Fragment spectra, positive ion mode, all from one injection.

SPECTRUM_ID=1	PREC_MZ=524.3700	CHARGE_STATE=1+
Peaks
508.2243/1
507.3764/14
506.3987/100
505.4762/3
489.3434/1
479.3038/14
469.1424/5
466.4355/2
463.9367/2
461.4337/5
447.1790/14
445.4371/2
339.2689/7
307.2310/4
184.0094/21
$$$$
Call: Ion formula C26H55NO7P+; adduct and structure open. A better scan would help confirm this. Much of the strong signal is not assigned to this ion. Eluted at 26.1 min.

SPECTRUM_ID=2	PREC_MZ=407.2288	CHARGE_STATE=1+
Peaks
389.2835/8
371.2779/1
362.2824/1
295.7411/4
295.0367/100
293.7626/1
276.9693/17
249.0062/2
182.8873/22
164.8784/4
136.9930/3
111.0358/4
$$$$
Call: Ion formula C20H39O4S2+; adduct and structure open. A better scan would help confirm this. Much of the strong signal is not assigned to this ion. Eluted at 28.1 min.

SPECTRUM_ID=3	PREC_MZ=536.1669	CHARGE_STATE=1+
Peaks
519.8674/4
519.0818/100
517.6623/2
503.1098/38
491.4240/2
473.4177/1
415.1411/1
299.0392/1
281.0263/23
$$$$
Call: Likely siloxane background ion. A better scan would help confirm this. Eluted at 25.8 min.

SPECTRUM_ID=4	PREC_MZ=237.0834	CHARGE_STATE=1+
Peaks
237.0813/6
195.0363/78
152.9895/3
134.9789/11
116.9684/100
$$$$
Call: Reads as calcium adduct ion (CaC8H21O3S+). Eluted at 27.6 min.

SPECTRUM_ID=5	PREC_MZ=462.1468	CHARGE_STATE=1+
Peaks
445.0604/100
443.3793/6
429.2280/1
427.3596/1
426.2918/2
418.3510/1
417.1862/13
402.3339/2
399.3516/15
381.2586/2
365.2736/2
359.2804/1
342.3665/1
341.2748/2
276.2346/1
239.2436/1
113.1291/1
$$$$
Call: Likely siloxane background ion. A better scan would help confirm this. Eluted at 27.5 min.

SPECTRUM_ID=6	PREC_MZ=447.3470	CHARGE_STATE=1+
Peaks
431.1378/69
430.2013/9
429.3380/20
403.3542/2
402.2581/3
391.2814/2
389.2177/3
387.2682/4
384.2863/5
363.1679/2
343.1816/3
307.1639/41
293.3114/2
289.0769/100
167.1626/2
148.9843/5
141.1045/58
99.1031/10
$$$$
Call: Ion formula probably C28H47O4+. Much of the strong signal is not assigned to this ion. Eluted at 28.1 min.

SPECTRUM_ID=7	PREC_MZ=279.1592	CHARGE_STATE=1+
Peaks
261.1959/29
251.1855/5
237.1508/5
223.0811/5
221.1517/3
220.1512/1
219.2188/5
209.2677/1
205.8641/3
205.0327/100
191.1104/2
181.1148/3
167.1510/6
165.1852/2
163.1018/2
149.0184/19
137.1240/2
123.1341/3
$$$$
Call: Ion formula C16H23O4+; adduct and structure open. A better scan would help confirm this. Much of the strong signal is not assigned to this ion. Eluted at 26.2 min.

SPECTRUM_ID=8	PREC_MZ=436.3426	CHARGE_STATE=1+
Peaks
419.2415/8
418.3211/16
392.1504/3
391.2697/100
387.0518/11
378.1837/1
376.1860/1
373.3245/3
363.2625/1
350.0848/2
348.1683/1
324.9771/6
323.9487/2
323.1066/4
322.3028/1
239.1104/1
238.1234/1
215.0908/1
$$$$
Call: Ion formula probably C26H46NO4+. A better scan would help confirm this. Eluted at 27.4 min.

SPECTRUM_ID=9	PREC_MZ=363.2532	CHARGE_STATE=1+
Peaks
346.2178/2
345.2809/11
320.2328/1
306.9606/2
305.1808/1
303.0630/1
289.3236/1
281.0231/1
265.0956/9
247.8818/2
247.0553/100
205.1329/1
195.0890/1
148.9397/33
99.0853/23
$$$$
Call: Ion formula C22H35O4+; adduct and structure open. A better scan would help confirm this. Much of the strong signal is not assigned to this ion. Eluted at 25.6 min.

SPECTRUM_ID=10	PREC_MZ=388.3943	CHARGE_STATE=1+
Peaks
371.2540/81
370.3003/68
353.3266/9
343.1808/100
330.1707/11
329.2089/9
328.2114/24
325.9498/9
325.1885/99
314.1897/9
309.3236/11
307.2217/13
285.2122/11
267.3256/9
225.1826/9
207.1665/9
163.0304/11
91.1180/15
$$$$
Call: Ion formula C27H50N+; adduct and structure open. A better scan would help confirm this. Eluted at 27.4 min.

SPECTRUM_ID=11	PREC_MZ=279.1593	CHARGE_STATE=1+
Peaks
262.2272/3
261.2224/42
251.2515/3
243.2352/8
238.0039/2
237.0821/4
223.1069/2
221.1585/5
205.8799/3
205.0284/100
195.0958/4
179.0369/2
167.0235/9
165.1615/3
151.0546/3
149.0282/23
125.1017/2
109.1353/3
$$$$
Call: Ion formula C16H23O4+; adduct and structure open. A better scan would help confirm this. Much of the strong signal is not assigned to this ion. Eluted at 27.2 min.

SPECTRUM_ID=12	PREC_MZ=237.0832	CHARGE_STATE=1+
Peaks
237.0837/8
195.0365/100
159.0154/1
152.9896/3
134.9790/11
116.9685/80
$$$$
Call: Reads as calcium adduct ion (CaC8H21O3S+). Eluted at 26.6 min.

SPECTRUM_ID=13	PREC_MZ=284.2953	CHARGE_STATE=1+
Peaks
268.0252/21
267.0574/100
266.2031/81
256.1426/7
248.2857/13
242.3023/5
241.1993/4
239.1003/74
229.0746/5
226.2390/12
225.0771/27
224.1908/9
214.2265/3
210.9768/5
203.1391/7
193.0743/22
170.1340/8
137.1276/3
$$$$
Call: Ion formula probably C18H38NO+. Much of the strong signal is not assigned to this ion. Eluted at 26.9 min.

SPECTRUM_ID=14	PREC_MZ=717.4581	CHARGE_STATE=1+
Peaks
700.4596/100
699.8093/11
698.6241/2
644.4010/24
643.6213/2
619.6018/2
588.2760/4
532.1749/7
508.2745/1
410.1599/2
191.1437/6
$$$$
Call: [M+NH4]+ of C42H57N3O6, probably Antioxidant TH-1790, Cc1cc(C(C)(C)C)c(O)c(C)c1Cn1c(=O)n(Cc2c(C)cc(C(C)(C)C)c(O)c2C)c(=O)n(Cc2c(C)cc(C(C)(C)C)c(O)c2C)c1=O. A better scan would help confirm this. Eluted at 27.9 min.
Fragment ions: 191.1437: C13H19O+ (piece *Cc1c(C)cc(C(C)(C)C)c(O)c1C); 700.4596: C42H60N4O5+•
Chance of each structure for C42H57N3O6 [M+NH4]+: Antioxidant TH-1790, Cc1cc(C(C)(C)C)c(O)c(C)c1Cn1c(=O)n(Cc2c(C)cc(C(C)(C)C)c(O)c2C)c(=O)n(Cc2c(C)cc(C(C)(C)C)c(O)c2C)c1=O, p=0.74; not listed, p=0.26

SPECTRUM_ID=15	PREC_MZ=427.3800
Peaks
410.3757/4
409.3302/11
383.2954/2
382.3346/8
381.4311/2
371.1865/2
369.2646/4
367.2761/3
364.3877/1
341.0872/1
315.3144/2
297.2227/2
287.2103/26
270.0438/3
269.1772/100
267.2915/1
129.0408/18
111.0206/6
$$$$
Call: Ion formula C26H51O4+; adduct and structure open. A better scan would help confirm this. Much of the strong signal is not assigned to this ion. Eluted at 27.3 min.

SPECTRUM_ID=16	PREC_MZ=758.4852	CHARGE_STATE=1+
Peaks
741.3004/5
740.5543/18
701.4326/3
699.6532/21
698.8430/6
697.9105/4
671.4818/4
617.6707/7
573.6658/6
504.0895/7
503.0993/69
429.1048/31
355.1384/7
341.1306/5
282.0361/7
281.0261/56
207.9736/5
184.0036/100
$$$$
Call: Ion formula probably C44H64N5O6+. Another ion of the same compound would help confirm this. Eluted at 27.8 min.

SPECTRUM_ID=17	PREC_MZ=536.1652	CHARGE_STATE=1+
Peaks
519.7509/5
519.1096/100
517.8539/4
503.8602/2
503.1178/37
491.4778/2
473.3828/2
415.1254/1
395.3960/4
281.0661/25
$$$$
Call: Likely siloxane background ion. A better scan would help confirm this. Eluted at 27.9 min.

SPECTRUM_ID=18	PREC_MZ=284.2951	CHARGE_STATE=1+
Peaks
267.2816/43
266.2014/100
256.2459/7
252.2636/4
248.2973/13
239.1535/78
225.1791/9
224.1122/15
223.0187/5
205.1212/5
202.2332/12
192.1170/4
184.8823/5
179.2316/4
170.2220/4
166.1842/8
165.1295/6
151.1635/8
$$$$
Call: Ion formula probably C18H38NO+. Eluted at 25.7 min.

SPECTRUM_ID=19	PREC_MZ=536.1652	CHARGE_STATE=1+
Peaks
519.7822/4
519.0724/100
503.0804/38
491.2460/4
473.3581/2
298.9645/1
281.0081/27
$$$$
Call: Likely siloxane background ion. A better scan would help confirm this. Eluted at 26.8 min.

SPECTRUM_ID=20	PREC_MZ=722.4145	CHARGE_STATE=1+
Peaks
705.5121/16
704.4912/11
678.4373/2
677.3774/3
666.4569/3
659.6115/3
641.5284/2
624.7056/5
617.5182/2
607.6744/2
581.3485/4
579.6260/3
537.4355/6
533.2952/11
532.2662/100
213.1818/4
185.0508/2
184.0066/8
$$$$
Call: Tentatively Antioxidant TH-1790, Cc1cc(C(C)(C)C)c(O)c(C)c1Cn1c(=O)n(Cc2c(C)cc(C(C)(C)C)c(O)c2C)c(=O)n(Cc2c(C)cc(C(C)(C)C)c(O)c2C)c1=O (C42H57N3O6, [M+Na]+). Likely class: Benzene and substituted derivatives. A better scan would help confirm this. Eluted at 28.1 min.
Fragment ions: 532.2662: C30H39NNaO6+
Chance of each structure for C42H57N3O6 [M+Na]+: Antioxidant TH-1790, Cc1cc(C(C)(C)C)c(O)c(C)c1Cn1c(=O)n(Cc2c(C)cc(C(C)(C)C)c(O)c2C)c(=O)n(Cc2c(C)cc(C(C)(C)C)c(O)c2C)c1=O, p=0.53; CCc1cc(Cn2c(=O)n(Cc3cc(CC)c(O)c(C(C)(C)C)c3)c(=O)n(Cc3cc(CC)c(O)c(C(C)(C)C)c3)c2=O)cc(C(C)(C)C)c1O, p=0.03; CC(C)c1cc(Cn2c(=O)n(Cc3cc(C(C)C)c(O)c(C(C)C)c3)c(=O)n(Cc3cc(C(C)C)c(O)c(C(C)C)c3)c2=O)cc(C(C)C)c1O, p=0.03; not listed, p=0.41

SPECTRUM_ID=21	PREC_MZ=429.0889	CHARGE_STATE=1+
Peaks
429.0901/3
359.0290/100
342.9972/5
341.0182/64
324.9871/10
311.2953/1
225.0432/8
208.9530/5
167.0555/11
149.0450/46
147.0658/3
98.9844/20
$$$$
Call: Likely siloxane background ion. Eluted at 27.0 min.

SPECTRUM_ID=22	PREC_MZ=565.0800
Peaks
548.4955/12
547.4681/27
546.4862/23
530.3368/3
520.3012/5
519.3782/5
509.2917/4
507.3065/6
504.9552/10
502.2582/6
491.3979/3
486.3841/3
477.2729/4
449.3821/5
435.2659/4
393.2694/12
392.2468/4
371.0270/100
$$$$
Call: Ion formula probably C16H27N2O16P2+. A better scan would help confirm this. Eluted at 26.0 min.
Chance of each structure for C16H26N2O16P2 [M+H]+: dTDP-D-glucose, Cc1cn(C2CC(O)C(COP(=O)(O)OP(=O)(O)OC3OC(CO)C(O)C(O)C3O)O2)c(=O)[nH]c1=O, p=0.28; not listed, p=0.72

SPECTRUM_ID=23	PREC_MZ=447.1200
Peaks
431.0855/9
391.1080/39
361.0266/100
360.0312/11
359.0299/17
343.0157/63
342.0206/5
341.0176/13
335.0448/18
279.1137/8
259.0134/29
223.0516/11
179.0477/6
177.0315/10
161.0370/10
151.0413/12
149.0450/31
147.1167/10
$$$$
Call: Low-mass fragments fit 149.0450 C5H9O5+, 147.1167 C11H15+. Formula: undetermined. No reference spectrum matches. Eluted at 25.6 min.

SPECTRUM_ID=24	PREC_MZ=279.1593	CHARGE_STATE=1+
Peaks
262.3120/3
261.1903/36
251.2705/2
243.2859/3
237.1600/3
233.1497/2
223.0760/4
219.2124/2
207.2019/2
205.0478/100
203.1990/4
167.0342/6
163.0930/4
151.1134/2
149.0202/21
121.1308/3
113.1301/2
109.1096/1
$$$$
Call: Ion formula probably C16H23O4+. Much of the strong signal is not assigned to this ion. Eluted at 28.3 min.

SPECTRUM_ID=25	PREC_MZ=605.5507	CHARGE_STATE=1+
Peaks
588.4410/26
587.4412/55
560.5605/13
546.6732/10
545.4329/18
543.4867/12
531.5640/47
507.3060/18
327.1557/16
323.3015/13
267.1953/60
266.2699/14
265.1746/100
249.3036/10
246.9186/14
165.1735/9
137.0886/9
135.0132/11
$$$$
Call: Ion formula C39H73O4+; adduct and structure open. A better scan would help confirm this. Eluted at 27.4 min.

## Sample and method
Species: Mus musculus
Acquired on: LTQ Orbitrap Velos
Sample metadata: method: lipidomics LC-MS/MS positive mode, LTQ Orbitrap Velos; material: lung; time: 1 days
Dataset: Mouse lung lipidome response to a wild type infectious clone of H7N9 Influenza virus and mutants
Tags: omics, lipidomics, H7N9
